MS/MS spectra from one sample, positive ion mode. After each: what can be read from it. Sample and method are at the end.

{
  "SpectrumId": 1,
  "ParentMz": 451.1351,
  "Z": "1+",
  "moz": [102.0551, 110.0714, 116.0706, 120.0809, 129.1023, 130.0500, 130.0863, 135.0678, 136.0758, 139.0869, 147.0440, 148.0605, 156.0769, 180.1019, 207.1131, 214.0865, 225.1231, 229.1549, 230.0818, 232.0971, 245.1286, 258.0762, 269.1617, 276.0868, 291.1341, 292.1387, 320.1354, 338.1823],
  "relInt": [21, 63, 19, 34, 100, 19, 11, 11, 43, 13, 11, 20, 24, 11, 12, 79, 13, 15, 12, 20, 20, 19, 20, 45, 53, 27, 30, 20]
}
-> Fragments with one fitting formula: 156.0769 C6H10N3O2+, 148.0605 C5H10NO4+, 139.0869 C7H11N2O+, 136.0758 C8H10NO+, 130.0863 C6H12NO2+, 130.0500 C5H8NO3+, 116.0706 C5H10NO2+, 110.0714 C5H8N3+, 102.0551 C4H8NO2+. Possible markers: 136.0758 (tyrosine immonium), 110.0714 (histidine immonium). No confident formula. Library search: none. Eluted at 111 s.

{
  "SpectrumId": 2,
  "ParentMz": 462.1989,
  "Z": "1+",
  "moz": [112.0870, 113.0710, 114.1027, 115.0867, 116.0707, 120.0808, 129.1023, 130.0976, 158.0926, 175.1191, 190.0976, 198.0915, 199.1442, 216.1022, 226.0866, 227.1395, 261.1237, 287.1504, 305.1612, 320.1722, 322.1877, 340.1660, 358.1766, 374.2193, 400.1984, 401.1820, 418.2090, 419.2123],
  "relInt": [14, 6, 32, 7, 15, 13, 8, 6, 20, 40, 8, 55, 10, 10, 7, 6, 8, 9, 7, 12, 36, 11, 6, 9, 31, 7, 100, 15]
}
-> Mass differences fit CO2 to 418.2090. Fragments with one fitting formula: 158.0926 C6H12N3O2+, 130.0976 C5H12N3O+, 116.0707 C5H10NO2+, 115.0867 C5H11N2O+, 114.1027 C5H12N3+, 113.0710 C5H9N2O+, 112.0870 C5H10N3+. Ranked ion formulas (unconfirmed): C21H28N5O7+ (96% of fragment height). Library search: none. Eluted at 129 s.

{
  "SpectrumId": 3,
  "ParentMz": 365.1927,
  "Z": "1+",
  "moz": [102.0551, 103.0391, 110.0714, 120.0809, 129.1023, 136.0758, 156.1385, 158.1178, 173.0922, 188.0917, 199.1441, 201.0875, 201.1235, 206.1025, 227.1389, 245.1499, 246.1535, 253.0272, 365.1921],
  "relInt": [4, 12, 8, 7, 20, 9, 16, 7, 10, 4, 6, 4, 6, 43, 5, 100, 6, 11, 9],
  "annotation": ["C4H8NO2+", "C4H7O3+", "", "", "", "C8H10NO+", "C9H18NO+", "C8H16NO2+", "C7H13N2O3+ loss of C8H16O5", "C8H14NO4+ loss of C7H15NO4", "C10H19N2O2+ loss of C5H10O6", "C8H13N2O4+ loss of C7H16O4", "C9H17N2O3+ loss of C6H12O5", "C8H16NO5+ loss of C7H13NO3", "C11H19N2O3+ loss of C4H10O5", "C11H21N2O4+ loss of C4H8O4", "", "", "C15H29N2O8+ precursor"]
}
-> Ion C15H29N2O8+, likely [M+H]+ of C15H28N2O8; structure open. Eluted at 101 s.

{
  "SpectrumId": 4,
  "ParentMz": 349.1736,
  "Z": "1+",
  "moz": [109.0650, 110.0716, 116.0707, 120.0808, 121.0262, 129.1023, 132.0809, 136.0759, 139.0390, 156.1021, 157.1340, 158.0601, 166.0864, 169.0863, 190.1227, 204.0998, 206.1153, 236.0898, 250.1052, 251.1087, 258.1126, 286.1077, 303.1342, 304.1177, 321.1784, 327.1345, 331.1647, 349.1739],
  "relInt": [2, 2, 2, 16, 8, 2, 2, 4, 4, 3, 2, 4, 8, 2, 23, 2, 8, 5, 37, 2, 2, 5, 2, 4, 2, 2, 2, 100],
  "annotation": ["C7H9O+", "", "C5H10NO2+", "", "C5H6NaO2+", "", "C9H10N+", "C8H10NO+", "C7H7O3+", "C8H14NO2+ loss of C8H12NNaO3", "C8H17N2O+ loss of C8H9NaO4", "C10H8NO+ loss of C6H18NNaO4", "C9H12NO2+ loss of C7H14NNaO3", "C9H13O3+ loss of C7H13N2NaO2", "C12H16NO+ loss of C4H10NNaO4", "C10H15NNaO2+ loss of C6H11NO3", "C10H17NNaO2+ loss of C6H9NO3", "C10H15NNaO4+ loss of C6H11NO", "C11H17NNaO4+ loss of C5H9NO", "", "C15H16NO3+ loss of CH10NNaO2", "", "", "", "C15H26N2NaO4+ loss of CO", "", "", "C16H26N2NaO5+ precursor"]
}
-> Ion C16H26N2NaO5+, likely [M+Na]+ of C16H26N2O5; structure open. This ion alone may not settle the call. Eluted at 204 s.

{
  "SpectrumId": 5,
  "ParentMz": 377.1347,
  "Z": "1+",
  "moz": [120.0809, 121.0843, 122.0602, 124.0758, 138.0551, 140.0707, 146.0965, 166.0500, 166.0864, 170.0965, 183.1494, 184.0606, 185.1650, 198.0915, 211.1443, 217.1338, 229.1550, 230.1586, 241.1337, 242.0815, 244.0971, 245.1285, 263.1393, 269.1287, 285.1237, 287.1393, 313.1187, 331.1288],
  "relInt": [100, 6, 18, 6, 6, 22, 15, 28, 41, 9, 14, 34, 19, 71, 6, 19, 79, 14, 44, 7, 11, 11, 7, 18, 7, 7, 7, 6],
  "annotation": ["", "", "C7H8NO+", "C7H10NO+", "C7H8NO2+", "C7H10NO2+", "C10H12N+", "C8H8NO3+", "C9H12NO2+", "C12H12N+", "", "C8H10NO4+ loss of C10H11NO3", "", "C13H12NO+ loss of C5H9NO6", "", "C13H17N2O+ loss of C5H4O6", "", "", "C15H17N2O+ loss of C3H4O6", "C14H12NO3+ loss of C4H9NO4", "C14H14NO3+ loss of C4H7NO4", "C14H17N2O2+ loss of C4H4O5", "C14H19N2O3+ loss of C4H2O4", "C16H17N2O2+ loss of C2H4O5", "C16H17N2O3+ loss of C2H4O4", "C16H19N2O3+ loss of C2H2O4", "C17H17N2O4+ loss of CH2O2 + H2O", "C17H19N2O5+ loss of CH2O2"]
}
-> Best ion formula, uncertain: C18H21N2O7+. Eluted at 179 s.

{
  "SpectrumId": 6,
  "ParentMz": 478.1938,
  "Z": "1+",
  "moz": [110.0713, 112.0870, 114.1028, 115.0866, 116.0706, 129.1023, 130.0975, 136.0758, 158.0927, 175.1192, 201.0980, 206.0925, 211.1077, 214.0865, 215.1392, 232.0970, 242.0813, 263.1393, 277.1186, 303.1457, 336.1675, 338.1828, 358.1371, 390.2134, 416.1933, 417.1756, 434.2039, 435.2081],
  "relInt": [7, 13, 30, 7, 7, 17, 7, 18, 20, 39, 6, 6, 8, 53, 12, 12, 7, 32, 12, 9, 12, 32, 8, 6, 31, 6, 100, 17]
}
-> Mass differences fit CO2 to 434.2039. Fragments with one fitting formula: 158.0927 C6H12N3O2+, 136.0758 C8H10NO+, 130.0975 C5H12N3O+, 116.0706 C5H10NO2+, 115.0866 C5H11N2O+, 114.1028 C5H12N3+, 112.0870 C5H10N3+, 110.0713 C5H8N3+. Possible markers: 136.0758 (tyrosine immonium). Ranked ion formulas (unconfirmed): C21H28N5O8+ (96% of fragment height). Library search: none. Eluted at 78 s.

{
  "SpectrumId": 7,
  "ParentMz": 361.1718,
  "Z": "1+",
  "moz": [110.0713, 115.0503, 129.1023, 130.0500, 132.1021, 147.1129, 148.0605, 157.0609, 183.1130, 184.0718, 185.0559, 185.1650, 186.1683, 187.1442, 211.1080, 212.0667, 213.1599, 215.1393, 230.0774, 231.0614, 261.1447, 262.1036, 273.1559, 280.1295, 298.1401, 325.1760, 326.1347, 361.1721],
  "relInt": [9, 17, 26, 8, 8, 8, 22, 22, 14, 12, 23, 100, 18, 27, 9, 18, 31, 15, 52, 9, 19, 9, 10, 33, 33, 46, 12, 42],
  "annotation": ["C5H8N3+", "C4H7N2O2+", "", "C5H8NO3+", "C6H14NO2+", "C6H15N2O2+", "C5H10NO4+", "C6H9N2O3+", "C9H15N2O2+ loss of C5H10N2O5", "C7H10N3O3+ loss of C7H15NO4", "C7H9N2O4+ loss of C7H16N2O3", "C10H21N2O+ loss of C4H4N2O6", "", "C9H19N2O2+ loss of C5H6N2O5", "C10H15N2O3+ loss of C4H10N2O4", "C8H10N3O4+ loss of C6H15NO3", "C11H21N2O2+ loss of C3H4N2O5", "C10H19N2O3+ loss of C4H6N2O4", "C8H12N3O5+ loss of C6H13NO2", "C8H11N2O6+ loss of C6H14N2O", "C11H21N2O5+ loss of C3H4N2O2", "C9H16N3O6+ loss of C5H9NO", "C11H21N4O4+ loss of C3H4O3", "C13H18N3O4+ loss of CH7NO3", "C13H20N3O5+ loss of CH5NO2", "", "C14H20N3O6+ loss of H2O + NH3", "C14H25N4O7+ precursor"]
}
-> Best ion formula, uncertain: C14H25N4O7+. Eluted at 43 s.

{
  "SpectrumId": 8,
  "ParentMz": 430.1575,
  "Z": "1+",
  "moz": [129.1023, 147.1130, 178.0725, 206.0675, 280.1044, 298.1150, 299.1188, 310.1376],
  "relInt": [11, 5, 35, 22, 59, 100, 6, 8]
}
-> Best ion formula, uncertain: C19H25N3NaO7+. This ion alone may not settle the call. Eluted at 55 s.

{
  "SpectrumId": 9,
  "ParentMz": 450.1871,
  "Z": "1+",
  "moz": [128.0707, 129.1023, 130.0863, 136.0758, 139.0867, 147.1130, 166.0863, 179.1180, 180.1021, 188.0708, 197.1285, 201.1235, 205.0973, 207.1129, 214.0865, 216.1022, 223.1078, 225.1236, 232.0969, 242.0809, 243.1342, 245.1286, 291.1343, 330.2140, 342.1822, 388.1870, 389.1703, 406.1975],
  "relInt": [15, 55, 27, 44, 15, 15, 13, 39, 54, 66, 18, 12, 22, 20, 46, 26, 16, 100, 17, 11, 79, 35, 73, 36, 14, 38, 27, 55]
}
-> Mass differences fit CO2 to 406.1975. Ranked ion formulas (unconfirmed): C21H28N3O8+ (95% of fragment height). The first would be C21H27N3O8 as [M+H]+. Under C21H28N3O8+: fragments: 406.1975 C20H28N3O6+, 389.1703 C20H25N2O6+, 388.1870 C20H26N3O5+, 342.1822 C19H24N3O3+, 291.1343 C15H19N2O4+, 245.1286 C14H17N2O2+, 243.1342 C11H19N2O4+, 242.0809 C14H12NO3+, 232.0969 C13H14NO3+, 225.1236 C11H17N2O3+, 223.1078 C11H15N2O3+, 216.1022 C13H14NO2+, 214.0865 C13H12NO2+, 207.1129 C11H15N2O2+, 205.0973 C11H13N2O2+, 201.1235 C9H17N2O3+, 197.1285 C10H17N2O2+, 188.0708 C11H10NO2+, 180.1021 C10H14NO2+, 179.1180 C10H15N2O+, 166.0863 C9H12NO2+, 147.1130 C6H15N2O2+, 139.0867 C7H11N2O+, 136.0758 C8H10NO+, 130.0863 C6H12NO2+, 128.0707 C6H10NO2+. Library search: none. Eluted at 61 s.

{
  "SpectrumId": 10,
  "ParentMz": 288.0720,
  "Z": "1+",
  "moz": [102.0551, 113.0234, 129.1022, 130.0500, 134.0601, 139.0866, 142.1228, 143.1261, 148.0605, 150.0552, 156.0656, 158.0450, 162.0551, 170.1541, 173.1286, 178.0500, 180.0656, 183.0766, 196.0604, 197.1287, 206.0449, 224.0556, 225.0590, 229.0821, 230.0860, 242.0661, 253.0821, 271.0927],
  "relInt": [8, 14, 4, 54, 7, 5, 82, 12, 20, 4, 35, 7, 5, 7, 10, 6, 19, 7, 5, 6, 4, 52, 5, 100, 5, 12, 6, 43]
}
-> Best ion formula, uncertain: C11H14NO8+. This scan alone may not settle the call. Much of the strong signal is not assigned to this ion. Eluted at 93 s.

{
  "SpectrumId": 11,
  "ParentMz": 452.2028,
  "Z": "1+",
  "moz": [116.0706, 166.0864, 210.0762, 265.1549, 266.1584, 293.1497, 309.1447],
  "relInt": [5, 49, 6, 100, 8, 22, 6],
  "annotation": ["C5H10NO2+", "C9H12NO2+", "C10H12NO4+", "C14H21N2O3+ loss of C7H9NO5", "", "C15H21N2O4+ loss of C6H9NO4", "C15H21N2O5+ loss of C6H9NO3"]
}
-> Best ion formula, uncertain: C21H30N3O8+. Eluted at 186 s.

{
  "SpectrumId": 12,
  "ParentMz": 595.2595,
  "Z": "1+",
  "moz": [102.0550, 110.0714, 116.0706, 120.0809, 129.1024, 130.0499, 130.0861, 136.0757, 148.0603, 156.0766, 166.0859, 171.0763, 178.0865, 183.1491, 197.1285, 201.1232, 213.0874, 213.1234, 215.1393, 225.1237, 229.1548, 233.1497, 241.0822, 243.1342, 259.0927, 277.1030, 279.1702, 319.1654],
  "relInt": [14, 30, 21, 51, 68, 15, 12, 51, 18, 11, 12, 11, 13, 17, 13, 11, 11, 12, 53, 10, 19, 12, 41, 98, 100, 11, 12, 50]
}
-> Fragments with one fitting formula: 171.0763 C7H11N2O3+, 156.0766 C6H10N3O2+, 136.0757 C8H10NO+, 130.0861 C6H12NO2+, 130.0499 C5H8NO3+, 116.0706 C5H10NO2+, 110.0714 C5H8N3+, 102.0550 C4H8NO2+. Possible markers: 136.0757 (tyrosine immonium), 110.0714 (histidine immonium). No confident formula. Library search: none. Eluted at 174 s.

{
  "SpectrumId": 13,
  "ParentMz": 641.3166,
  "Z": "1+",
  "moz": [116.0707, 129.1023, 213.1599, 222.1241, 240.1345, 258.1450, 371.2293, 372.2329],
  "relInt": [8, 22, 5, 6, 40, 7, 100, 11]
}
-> Fragments with one fitting formula: 116.0707 C5H10NO2+. No confident formula. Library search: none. Eluted at 99 s.

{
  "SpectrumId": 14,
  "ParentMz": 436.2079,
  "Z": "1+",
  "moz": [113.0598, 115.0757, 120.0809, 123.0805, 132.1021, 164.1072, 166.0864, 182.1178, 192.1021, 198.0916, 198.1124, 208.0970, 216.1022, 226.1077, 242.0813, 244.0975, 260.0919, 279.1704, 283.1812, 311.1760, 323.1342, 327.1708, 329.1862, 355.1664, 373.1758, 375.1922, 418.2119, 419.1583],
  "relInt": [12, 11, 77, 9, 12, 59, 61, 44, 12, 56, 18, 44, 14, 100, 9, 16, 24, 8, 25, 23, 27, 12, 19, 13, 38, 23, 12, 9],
  "annotation": ["C6H9O2+", "C6H11O2+", "", "C8H11O+", "C6H14NO2+", "C10H14NO+", "C9H12NO2+", "C10H16NO2+", "C11H14NO2+", "C13H12NO+", "C10H16NO3+", "C11H14NO3+", "C13H14NO2+", "C11H16NO4+", "C14H12NO3+ loss of C7H18N2O4", "C14H14NO3+ loss of C7H16N2O4", "C14H14NO4+ loss of C7H16N2O3", "C15H23N2O3+ loss of C6H7NO4", "C18H23N2O+ loss of C3H7NO6", "C19H23N2O2+ loss of C2H7NO5", "", "C19H23N2O3+ loss of C2H7NO4", "C19H25N2O3+ loss of C2H5NO4", "C20H23N2O4+ loss of CH7NO3", "C20H25N2O5+ loss of CH5NO2", "C20H27N2O5+ loss of CH3NO2", "", ""]
}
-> Best ion formula, uncertain: C21H30N3O7+. Eluted at 263 s.

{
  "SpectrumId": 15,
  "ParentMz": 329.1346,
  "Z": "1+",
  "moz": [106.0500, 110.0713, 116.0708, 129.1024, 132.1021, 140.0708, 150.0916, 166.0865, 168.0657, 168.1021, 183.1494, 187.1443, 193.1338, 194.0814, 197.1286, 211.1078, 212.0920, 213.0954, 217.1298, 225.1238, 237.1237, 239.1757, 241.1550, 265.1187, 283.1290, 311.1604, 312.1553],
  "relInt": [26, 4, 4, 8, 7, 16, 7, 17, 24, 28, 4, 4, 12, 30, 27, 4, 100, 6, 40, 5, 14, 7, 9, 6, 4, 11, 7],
  "annotation": ["C3H8NO3+", "", "C5H10NO2+", "", "C6H14NO2+ loss of C8H7NO5", "C7H10NO2+ loss of C7H11NO5", "C9H12NO+ loss of C5H9NO6", "C9H12NO2+ loss of C5H9NO5", "C8H10NO3+ loss of C6H11NO4", "C9H14NO2+ loss of C5H7NO5", "C10H19N2O+ loss of C4H2O6", "", "C11H17N2O+ loss of C3H4O6", "C10H12NO3+ loss of C4H9NO4", "C10H17N2O2+ loss of C4H4O5", "C10H15N2O3+ loss of C4H6O4", "C10H14NO4+ loss of C4H7NO3", "", "", "C11H17N2O3+ loss of C3H4O4", "C12H17N2O3+ loss of C2H4O4", "", "C12H21N2O3+ loss of C2O4", "C13H17N2O4+ loss of CH2O2 + H2O", "C13H19N2O5+ loss of CH2O2", "", ""]
}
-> Best ion formula, uncertain: C14H21N2O7+. Eluted at 90 s.

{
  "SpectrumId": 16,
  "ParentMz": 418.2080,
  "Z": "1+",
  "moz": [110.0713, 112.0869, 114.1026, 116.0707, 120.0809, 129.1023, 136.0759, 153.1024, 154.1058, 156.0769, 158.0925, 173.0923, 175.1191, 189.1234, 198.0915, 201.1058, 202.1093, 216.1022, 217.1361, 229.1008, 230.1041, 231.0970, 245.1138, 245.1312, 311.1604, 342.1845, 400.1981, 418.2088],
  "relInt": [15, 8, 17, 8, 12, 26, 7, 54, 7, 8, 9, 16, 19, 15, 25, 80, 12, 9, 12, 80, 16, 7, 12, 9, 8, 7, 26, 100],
  "annotation": ["C5H8N3+", "C5H10N3+", "C5H12N3+", "C5H10NO2+", "", "", "C8H10NO+", "C8H13N2O+", "", "C6H10N3O2+", "C6H12N3O2+", "C7H13N2O3+", "C6H15N4O2+", "C8H17N2O3+", "C13H12NO+", "", "", "C13H14NO2+", "", "", "", "C9H15N2O5+ loss of C11H13N3", "C10H17N2O5+ loss of C10H11N3", "", "C15H23N2O5+ loss of C5H5N3", "", "C20H26N5O4+ loss of H2O", "C20H28N5O5+ precursor"]
}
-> Best ion formula, uncertain: C20H28N5O5+. Eluted at 129 s.

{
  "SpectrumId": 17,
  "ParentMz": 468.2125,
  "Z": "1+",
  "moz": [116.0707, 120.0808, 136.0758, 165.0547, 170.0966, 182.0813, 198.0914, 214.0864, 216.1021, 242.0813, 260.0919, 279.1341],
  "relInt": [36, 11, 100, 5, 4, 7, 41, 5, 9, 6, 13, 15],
  "annotation": ["C5H10NO2+", "", "C8H10NO+", "C9H9O3+", "C12H12N+", "C9H12NO3+", "C13H12NO+", "C13H12NO2+", "C13H14NO2+", "C14H12NO3+", "C14H14NO4+", "C14H19N2O4+ loss of C11H11NO2"]
}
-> Best ion formula, uncertain: C25H30N3O6+. Eluted at 217 s.

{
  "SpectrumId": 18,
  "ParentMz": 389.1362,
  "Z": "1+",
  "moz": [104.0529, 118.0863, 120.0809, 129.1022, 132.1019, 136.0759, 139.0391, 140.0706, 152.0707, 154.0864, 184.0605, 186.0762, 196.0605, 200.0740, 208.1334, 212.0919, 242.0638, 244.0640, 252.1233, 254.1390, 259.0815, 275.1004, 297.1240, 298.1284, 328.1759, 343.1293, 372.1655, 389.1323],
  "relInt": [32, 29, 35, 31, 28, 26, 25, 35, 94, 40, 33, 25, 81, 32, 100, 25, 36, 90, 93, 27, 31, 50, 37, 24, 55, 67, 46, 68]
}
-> Fragments with one fitting formula: 154.0864 C8H12NO2+, 152.0707 C8H10NO2+, 140.0706 C7H10NO2+, 139.0391 C7H7O3+, 136.0759 C8H10NO+, 132.1019 C6H14NO2+, 118.0863 C5H12NO2+. Possible markers: 136.0759 (tyrosine immonium). No confident formula. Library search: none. Eluted at 174 s.

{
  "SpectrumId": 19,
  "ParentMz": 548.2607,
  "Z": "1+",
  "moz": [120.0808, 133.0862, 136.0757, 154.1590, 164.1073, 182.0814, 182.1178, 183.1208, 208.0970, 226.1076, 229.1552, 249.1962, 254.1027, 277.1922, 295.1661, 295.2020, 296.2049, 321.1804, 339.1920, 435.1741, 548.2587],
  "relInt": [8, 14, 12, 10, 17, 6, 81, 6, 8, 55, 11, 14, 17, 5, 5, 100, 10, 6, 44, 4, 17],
  "annotation": ["", "C6H13O3+", "C8H10NO+", "C10H20N+", "C10H14NO+", "C9H12NO3+", "C10H16NO2+", "", "C11H14NO3+", "C11H16NO4+", "C11H21N2O3+", "C15H25N2O+", "C12H16NO5+", "C16H25N2O2+", "C15H23N2O4+", "C16H27N2O3+", "", "C17H25N2O4+", "C17H27N2O5+", "", "C27H38N3O9+ precursor"]
}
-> Best ion formula, uncertain: C27H38N3O9+. Eluted at 254 s.

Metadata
Organism or sample type: Paenibacillus sp. OV031
Instrument: Q Exactive
Study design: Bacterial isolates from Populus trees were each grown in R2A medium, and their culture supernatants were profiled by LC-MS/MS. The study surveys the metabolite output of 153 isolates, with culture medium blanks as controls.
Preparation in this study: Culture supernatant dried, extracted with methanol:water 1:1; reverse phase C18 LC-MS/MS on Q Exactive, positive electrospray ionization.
Extract: methanol-water (1:1)
Medium: R2A
Material: culture supernatant
Method: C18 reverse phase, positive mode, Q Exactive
Strain: Paenibacillus sp. OV031
Project: Populus trees 153 microbial isolates
Tags: Populus tree, Plant-microbiome
Repository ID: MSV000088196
